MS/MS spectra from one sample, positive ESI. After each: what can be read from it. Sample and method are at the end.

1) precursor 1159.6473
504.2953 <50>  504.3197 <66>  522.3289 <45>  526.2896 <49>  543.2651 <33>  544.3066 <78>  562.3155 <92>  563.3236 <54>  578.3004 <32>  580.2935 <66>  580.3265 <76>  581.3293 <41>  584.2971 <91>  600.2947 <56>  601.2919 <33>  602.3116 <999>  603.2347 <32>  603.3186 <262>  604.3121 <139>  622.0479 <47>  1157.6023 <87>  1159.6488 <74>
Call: Ion formula C60H96NaO20+; adduct and structure open. Another ion of the same compound would help confirm this. Some main peaks are unassigned, so the spectrum may be mixed. RT = 5.0 min

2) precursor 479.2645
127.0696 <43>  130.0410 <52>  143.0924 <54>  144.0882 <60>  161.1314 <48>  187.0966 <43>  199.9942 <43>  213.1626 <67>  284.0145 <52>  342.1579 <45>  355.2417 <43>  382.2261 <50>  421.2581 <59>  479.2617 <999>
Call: Ion formula probably C26H40NO5S+. What was isolated is the M+1 isotope of that ion. Confidence 0.71. RT = 5.0 min

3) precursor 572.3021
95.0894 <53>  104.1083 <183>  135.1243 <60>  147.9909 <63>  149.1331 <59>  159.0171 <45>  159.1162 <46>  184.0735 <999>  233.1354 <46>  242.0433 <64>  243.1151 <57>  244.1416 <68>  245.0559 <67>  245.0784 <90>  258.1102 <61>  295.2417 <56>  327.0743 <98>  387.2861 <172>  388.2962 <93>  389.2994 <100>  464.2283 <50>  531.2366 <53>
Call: Tentatively the lipid LPS 22:5 (C28H46NO9P, [M+H]+). This scan alone may not settle the call. Confidence 0.57. RT = 6.1 min.
Peaks: 104.1083 C5H14NO+; 149.1331 C11H17+; 159.1162 C12H15+; 184.0735 C5H15NO4P+; 245.0559 C10H14O5P+; 387.2861 C25H39O3+; 388.2962 C21H43NO3P+

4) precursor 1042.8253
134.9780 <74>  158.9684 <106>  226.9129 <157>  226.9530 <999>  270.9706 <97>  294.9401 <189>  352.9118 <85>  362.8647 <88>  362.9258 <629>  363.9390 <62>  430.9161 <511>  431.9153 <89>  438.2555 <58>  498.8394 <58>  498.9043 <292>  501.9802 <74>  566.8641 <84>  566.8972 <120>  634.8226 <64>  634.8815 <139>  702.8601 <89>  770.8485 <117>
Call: Likely salt cluster ion: C15H11O26F6Na14+. Confidence 0.94. RT = 11.0 min

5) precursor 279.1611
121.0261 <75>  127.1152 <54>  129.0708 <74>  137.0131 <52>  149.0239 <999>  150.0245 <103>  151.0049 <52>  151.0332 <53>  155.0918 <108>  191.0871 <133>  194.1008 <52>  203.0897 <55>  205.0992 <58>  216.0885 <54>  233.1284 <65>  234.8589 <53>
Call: Ion C16H23O4+, likely [M+H]+ of C16H22O4; structure open. This scan alone may not settle the call. Confidence 0.82. RT = 14.0 min.
Peaks: 129.0708 C10H9+; 149.0239 C8H5O3+; 191.0871 C15H11+ (CH12O4 lost)
Possible structures for C16H22O4 [M+H]+ (probability): Diisobutyl phthalate, CC(C)COC(=O)c1ccccc1C(=O)OCC(C)C 0.07; Dibutyl phthalate, CCCCOC(=O)c1ccccc1C(=O)OCCCC 0.06; Octyl hydrogen phthalate, CCCCCCCCOC(=O)c1ccccc1C(=O)O 0.04; none of these 0.83

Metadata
Source given for the study: animalia
MS platform: maXis
Preparation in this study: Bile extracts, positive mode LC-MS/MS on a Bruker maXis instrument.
Method: positive mode LC-MS/MS, maXis
Material: bile
Title: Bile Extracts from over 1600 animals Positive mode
Tags: Bile Acids, Animals, Bile Salts
